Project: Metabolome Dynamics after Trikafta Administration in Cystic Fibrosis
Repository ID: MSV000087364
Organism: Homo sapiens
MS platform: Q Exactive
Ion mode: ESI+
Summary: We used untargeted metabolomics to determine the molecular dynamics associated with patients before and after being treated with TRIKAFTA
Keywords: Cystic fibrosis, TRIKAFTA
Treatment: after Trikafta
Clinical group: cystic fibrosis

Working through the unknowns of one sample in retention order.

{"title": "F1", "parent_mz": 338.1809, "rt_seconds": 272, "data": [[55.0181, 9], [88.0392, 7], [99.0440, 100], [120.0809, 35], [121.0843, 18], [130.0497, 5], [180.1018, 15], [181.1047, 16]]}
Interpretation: Best ion formula, uncertain: C14H28NO8+. A better scan would help confirm this. Estimated probability 0.72.
Peak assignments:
  55.0181 C3H3O+
  88.0392 C3H6NO2+
  99.0440 C5H7O2+
  120.0809 C8H10N+
  130.0497 C5H8NO3+
  180.1018 C10H14NO2+
Chance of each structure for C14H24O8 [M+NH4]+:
  C=CC(=O)OCCOCCOCCOCCOCCC(=O)O: 0.09
  C=CC(=O)OCCOCCOC(=O)OOOC(C)(C)CCC: 0.03
  not listed: 0.88

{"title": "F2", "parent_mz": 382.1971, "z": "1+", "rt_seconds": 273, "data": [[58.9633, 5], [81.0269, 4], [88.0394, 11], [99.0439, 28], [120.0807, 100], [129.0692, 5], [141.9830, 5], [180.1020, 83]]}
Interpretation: Best ion formula, uncertain: C18H28N3O6+. Estimated probability 0.50.
Peak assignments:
  88.0394 C3H6NO2+
  99.0439 C5H7O2+
  120.0807 C8H10N+
  129.0692 C10H9+
  180.1020 C10H14NO2+

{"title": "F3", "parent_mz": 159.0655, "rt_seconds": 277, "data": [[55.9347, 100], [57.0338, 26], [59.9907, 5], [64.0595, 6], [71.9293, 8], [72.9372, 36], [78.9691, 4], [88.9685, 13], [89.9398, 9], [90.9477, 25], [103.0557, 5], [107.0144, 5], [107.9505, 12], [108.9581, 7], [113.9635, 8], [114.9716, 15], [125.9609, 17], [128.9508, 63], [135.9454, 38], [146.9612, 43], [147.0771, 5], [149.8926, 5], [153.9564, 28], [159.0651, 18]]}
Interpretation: Best ion formula, uncertain: C7H11O4+. A better scan would help confirm this. Much of the strong signal is not assigned to this ion.

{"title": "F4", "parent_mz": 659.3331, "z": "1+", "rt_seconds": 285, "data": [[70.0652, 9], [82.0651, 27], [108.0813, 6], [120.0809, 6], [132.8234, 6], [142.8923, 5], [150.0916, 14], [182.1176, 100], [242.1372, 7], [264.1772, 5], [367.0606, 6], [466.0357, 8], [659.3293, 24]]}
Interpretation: [M+H]+ of C38H46N2O8; a weak lead is COC(=O)C1C(OC(=O)C2C(c3ccccc3)C(C(=O)OC3CC4CCC(C3C(=O)OC)N4C)C2c2ccccc2)CC2CCC1N2C or something close to it. Likely class: Carboxylic acids and derivatives. Estimated probability 0.51.
Peak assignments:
  70.0652 C4H8N+
  82.0651 C5H8N+
  108.0813 C7H10N+
  120.0809 C8H10N+
  150.0916 C9H12NO+
  182.1176 C10H16NO2+
  659.3293 precursor
Chance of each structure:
  COC(=O)C1C(OC(=O)C2C(C(=O)OC3CC4CCC(C3C(=O)OC)N4C)C(c3ccccc3)C2c2ccccc2)CC2CCC1N2C as [M+H]+: 0.21
  COC(=O)C1C(OC(=O)C2C(c3ccccc3)C(C(=O)OC3CC4CCC(C3C(=O)OC)N4C)C2c2ccccc2)CC2CCC1N2C as [M+H]+: 0.19
  Methylecgonine cinnamate, COC(=O)C1C(OC(=O)C=Cc2ccccc2)CC2CCC1N2C as [2M+H]+: 0.05
  not listed: 0.55

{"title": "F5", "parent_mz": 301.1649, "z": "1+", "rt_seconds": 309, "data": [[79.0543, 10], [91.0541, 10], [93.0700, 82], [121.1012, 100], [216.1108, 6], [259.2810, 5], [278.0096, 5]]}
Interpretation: C15H25O6+; most likely C15H24O6 as [M+H]+. No structure assigned. Estimated probability 0.87.
Peak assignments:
  79.0543 C6H7+
  91.0541 C7H7+
  93.0700 C7H9+
  121.1012 C9H13+

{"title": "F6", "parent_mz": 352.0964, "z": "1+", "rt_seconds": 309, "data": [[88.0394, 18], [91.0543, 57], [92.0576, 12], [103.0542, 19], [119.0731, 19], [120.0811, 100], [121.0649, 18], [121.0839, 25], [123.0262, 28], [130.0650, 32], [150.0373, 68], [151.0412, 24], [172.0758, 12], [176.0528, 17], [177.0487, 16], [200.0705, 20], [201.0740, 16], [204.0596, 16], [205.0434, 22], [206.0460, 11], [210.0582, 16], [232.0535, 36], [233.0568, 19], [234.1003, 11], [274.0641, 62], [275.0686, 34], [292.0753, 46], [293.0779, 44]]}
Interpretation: C15H18N3O5S+; most likely C15H17N3O5S as [M+H]+. No structure assigned. Likely class: Carboxylic acids and derivatives. Estimated probability 0.87.
Peak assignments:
  88.0394 C3H6NO2+
  91.0543 C7H7+
  103.0542 C8H7+
  119.0731 C8H9N+•
  120.0811 C8H10N+
  121.0649 C8H9O+
  123.0262 C7H7S+
  130.0650 C9H8N+
  150.0373 C8H8NS+
  172.0758 C11H10NO+
  176.0528 C10H10NS+
  177.0487 C9H9N2S+
  201.0740 C13H13S+
  204.0596 C10H10N3S+
  205.0434 C10H9N2OS+
  210.0582 C10H12NO2S+
  232.0535 C11H10N3OS+
  234.1003 C12H14N2O3+•
  274.0641 C13H12N3O2S+ (C2H6O3 lost)
  292.0753 C13H14N3O3S+ (C2H4O2 lost)

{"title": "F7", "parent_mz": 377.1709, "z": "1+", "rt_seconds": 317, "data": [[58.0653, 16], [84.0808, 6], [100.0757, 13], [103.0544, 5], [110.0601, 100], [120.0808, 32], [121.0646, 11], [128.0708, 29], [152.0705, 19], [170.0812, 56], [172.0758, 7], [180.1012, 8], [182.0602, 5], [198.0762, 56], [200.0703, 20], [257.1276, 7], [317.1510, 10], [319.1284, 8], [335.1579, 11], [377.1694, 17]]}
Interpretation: Best ion formula, uncertain: C19H25N2O6+. Estimated probability 0.54.
Peak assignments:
  58.0653 C3H8N+
  84.0808 C5H10N+
  100.0757 C5H10NO+
  103.0544 C8H7+
  110.0601 C6H8NO+
  120.0808 C8H10N+
  121.0646 C8H9O+
  128.0708 C6H10NO2+
  152.0705 C8H10NO2+
  170.0812 C8H12NO3+
  172.0758 C11H10NO+
  180.1012 C10H14NO2+
  182.0602 C12H8NO+
  198.0762 C9H12NO4+
  200.0703 C12H10NO2+
  257.1276 C15H17N2O2+
  319.1284 C16H19N2O5+ (C3H6O lost)
  377.1694 precursor

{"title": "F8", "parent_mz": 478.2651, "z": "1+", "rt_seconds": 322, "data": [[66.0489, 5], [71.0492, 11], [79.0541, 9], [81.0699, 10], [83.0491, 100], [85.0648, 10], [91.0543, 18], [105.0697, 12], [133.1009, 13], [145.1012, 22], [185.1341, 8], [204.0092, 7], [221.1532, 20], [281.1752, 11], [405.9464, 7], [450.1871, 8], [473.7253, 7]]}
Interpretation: Best ion formula, uncertain: C22H40NO10+. Estimated probability 0.55.
Peak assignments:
  71.0492 C4H7O+
  79.0541 C6H7+
  81.0699 C6H9+
  83.0491 C5H7O+
  85.0648 C5H9O+
  91.0543 C7H7+
  105.0697 C8H9+
  133.1009 C10H13+
  145.1012 C11H13+
  221.1532 C14H21O2+
  281.1752 C16H25O4+

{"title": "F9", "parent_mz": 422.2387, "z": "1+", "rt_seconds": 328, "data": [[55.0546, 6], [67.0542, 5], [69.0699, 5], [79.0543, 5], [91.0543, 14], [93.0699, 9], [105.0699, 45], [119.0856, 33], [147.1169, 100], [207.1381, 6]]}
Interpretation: C19H36NO9+; most likely C19H32O9 as [M+NH4]+. No structure assigned. Estimated probability 0.85.
Peak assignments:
  55.0546 C4H7+
  67.0542 C5H7+
  69.0699 C5H9+
  79.0543 C6H7+
  91.0543 C7H7+
  93.0699 C7H9+
  105.0699 C8H9+
  119.0856 C9H11+
  147.1169 C11H15+
  207.1381 C13H19O2+

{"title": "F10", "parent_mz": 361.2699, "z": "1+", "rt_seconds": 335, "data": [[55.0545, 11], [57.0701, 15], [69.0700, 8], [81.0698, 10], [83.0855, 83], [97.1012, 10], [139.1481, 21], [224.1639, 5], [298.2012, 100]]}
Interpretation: Tentative formulas, best first: C18H37N2O5+ (score 0.54, explains 80%). The first would be C18H36N2O5 as [M+H]+. Assuming C18H37N2O5+: main product ions: 298.2012 C16H28NO4+, 139.1481 C10H19+, 97.1012 C7H13+, 83.0855 C6H11+, 81.0698 C6H9+, 69.0700 C5H9+, 57.0701 C4H9+, 55.0545 C4H7+.

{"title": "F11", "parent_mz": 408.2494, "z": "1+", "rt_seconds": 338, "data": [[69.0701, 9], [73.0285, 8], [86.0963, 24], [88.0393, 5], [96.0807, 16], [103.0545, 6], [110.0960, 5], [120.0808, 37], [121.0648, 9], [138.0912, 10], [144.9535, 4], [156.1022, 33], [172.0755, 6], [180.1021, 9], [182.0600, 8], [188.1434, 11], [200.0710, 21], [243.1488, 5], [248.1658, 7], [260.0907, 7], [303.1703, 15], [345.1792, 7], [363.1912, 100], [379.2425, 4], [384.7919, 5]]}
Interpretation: Tentative formulas, best first: C21H34N3O5+ (score 0.63, explains 89%). The first would be C21H33N3O5 as [M+H]+. Assuming C21H34N3O5+: assigned ions: 363.1912 C19H27N2O5+, 303.1703 C17H23N2O3+, 243.1488 C15H19N2O+, 200.0710 C12H10NO2+, 188.1434 C13H18N+, 182.0600 C12H8NO+, 180.1021 C10H14NO2+, 172.0755 C11H10NO+, 156.1022 C8H14NO2+, 138.0912 C8H12NO+, 121.0648 C8H9O+, 120.0808 C8H10N+, 110.0960 C7H12N+, 103.0545 C8H7+, 96.0807 C6H10N+, 88.0393 C3H6NO2+, 86.0963 C5H12N+, 73.0285 C3H5O2+, 69.0701 C5H9+. Losses from the precursor: C2H7N to 363.1912.

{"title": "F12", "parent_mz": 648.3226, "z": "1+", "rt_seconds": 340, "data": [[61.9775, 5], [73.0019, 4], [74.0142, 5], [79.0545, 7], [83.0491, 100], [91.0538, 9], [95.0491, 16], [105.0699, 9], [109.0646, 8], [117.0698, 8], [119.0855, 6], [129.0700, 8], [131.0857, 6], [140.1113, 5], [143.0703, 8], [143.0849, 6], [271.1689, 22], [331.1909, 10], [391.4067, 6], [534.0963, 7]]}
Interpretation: Best ion formula, uncertain: C30H50NO14+. Estimated probability 0.66.
Peak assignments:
  79.0545 C6H7+
  83.0491 C5H7O+
  91.0538 C7H7+
  95.0491 C6H7O+
  105.0699 C8H9+
  109.0646 C7H9O+
  117.0698 C9H9+
  119.0855 C9H11+
  129.0700 C10H9+
  131.0857 C10H11+
  143.0703 C7H11O3+
  143.0849 C11H11+
  271.1689 C18H23O2+
  331.1909 C20H27O4+

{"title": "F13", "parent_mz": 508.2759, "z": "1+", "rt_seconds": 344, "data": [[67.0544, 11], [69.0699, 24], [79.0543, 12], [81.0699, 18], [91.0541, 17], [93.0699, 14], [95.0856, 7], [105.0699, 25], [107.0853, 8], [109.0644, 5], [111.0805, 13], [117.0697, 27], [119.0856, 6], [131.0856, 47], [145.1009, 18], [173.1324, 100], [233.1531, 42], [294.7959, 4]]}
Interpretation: Tentative formulas, best first: C23H42NO11+ (score 0.88, explains 95%). The first would be C23H38O11 as [M+NH4]+. Assuming C23H42NO11+: fragment formulas: 233.1531 C15H21O2+, 173.1324 C13H17+, 145.1009 C11H13+, 131.0856 C10H11+, 119.0856 C9H11+, 117.0697 C9H9+, 111.0805 C7H11O+, 109.0644 C7H9O+, 107.0853 C8H11+, 105.0699 C8H9+, 95.0856 C7H11+, 93.0699 C7H9+, 91.0541 C7H7+, 81.0699 C6H9+, 79.0543 C6H7+, 69.0699 C5H9+, 67.0544 C5H7+.

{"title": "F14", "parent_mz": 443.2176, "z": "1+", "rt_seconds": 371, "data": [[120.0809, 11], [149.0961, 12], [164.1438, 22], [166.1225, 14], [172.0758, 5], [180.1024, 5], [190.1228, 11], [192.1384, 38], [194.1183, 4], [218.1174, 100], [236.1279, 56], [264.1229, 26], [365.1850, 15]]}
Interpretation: Best ion formula, uncertain: C24H31N2O6+. Estimated probability 0.66.
Peak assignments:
  120.0809 C8H10N+
  149.0961 C10H13O+
  164.1438 C11H18N+
  166.1225 C10H16NO+
  172.0758 C11H10NO+
  180.1024 C10H14NO2+
  190.1228 C12H16NO+
  192.1384 C12H18NO+
  194.1183 C11H16NO2+
  218.1174 C13H16NO2+
  236.1279 C13H18NO3+
  264.1229 C14H18NO4+
  365.1850 C22H25N2O3+ (C2H6O3 lost)

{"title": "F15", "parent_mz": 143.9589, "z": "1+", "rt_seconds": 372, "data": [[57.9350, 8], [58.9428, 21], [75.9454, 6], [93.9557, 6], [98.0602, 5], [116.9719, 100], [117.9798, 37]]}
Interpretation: Likely inorganic or metal-containing ion. Estimated probability 0.80.

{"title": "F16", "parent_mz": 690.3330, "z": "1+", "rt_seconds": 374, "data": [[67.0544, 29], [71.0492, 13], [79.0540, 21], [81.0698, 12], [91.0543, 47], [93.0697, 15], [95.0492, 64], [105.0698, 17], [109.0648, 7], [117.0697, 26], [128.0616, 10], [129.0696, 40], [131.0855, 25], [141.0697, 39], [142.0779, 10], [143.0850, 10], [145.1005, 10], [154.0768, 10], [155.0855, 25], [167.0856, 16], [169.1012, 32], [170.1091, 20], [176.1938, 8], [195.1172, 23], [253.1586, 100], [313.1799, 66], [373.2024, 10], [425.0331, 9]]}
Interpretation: C32H52NO15+; most likely C32H48O15 as [M+NH4]+. No structure assigned. Estimated probability 0.79.
Peak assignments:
  67.0544 C5H7+
  71.0492 C4H7O+
  79.0540 C6H7+
  81.0698 C6H9+
  91.0543 C7H7+
  93.0697 C7H9+
  95.0492 C6H7O+
  105.0698 C8H9+
  109.0648 C7H9O+
  117.0697 C9H9+
  128.0616 C10H8+•
  129.0696 C10H9+
  131.0855 C10H11+
  141.0697 C11H9+
  143.0850 C11H11+
  145.1005 C11H13+
  154.0768 C12H10+•
  155.0855 C12H11+
  167.0856 C13H11+
  169.1012 C13H13+
  170.1091 C13H14+•
  195.1172 C15H15+
  253.1586 C18H21O+
  313.1799 C20H25O3+
  373.2024 C22H29O5+

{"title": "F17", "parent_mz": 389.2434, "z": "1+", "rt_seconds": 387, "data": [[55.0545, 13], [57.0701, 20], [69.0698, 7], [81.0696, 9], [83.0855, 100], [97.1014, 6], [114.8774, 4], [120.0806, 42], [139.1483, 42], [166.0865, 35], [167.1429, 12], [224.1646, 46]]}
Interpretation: C22H33N2O4+; most likely C22H32N2O4 as [M+H]+. No structure assigned. Estimated probability 0.76.
Peak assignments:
  55.0545 C4H7+
  57.0701 C4H9+
  69.0698 C5H9+
  81.0696 C6H9+
  83.0855 C6H11+
  97.1014 C7H13+
  120.0806 C8H10N+
  139.1483 C10H19+
  166.0865 C9H12NO2+
  167.1429 C11H19O+
  224.1646 C13H22NO2+

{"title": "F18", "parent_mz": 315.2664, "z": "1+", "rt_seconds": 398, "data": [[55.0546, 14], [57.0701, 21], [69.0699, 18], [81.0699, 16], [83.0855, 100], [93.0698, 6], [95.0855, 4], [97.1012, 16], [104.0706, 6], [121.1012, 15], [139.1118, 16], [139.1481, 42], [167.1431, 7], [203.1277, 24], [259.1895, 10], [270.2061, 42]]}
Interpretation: Small ions: 167.1431 C11H19O+, 139.1481 C10H19+, 139.1118 C9H15O+, 121.1012 C9H13+, 104.0706 C4H10NO2+, 97.1012 C7H13+, 93.0698 C7H9+, 83.0855 C6H11+, 81.0699 C6H9+, 69.0699 C5H9+, 57.0701 C4H9+, 55.0546 C4H7+.

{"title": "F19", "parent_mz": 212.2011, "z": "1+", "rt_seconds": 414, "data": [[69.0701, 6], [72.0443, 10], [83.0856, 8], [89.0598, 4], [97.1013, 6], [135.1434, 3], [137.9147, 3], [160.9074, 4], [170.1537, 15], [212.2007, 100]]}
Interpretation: Tentatively N-Ethyl-4-menthane-3-carboxamide, CCNC(=O)C1CC(C)CCC1C(C)C (C13H25NO, [M+H]+). Likely class: Prenol lipids. Estimated probability 0.62.
Peak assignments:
  69.0701 C5H9+
  72.0443 C3H6NO+
  83.0856 C6H11+
  97.1013 C7H13+
  170.1537 C10H20NO+ (C3H6 lost)
  212.2007 precursor
Chance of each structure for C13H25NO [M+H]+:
  N-Ethyl-4-menthane-3-carboxamide, CCNC(=O)C1CC(C)CCC1C(C)C: 0.62
  not listed: 0.38
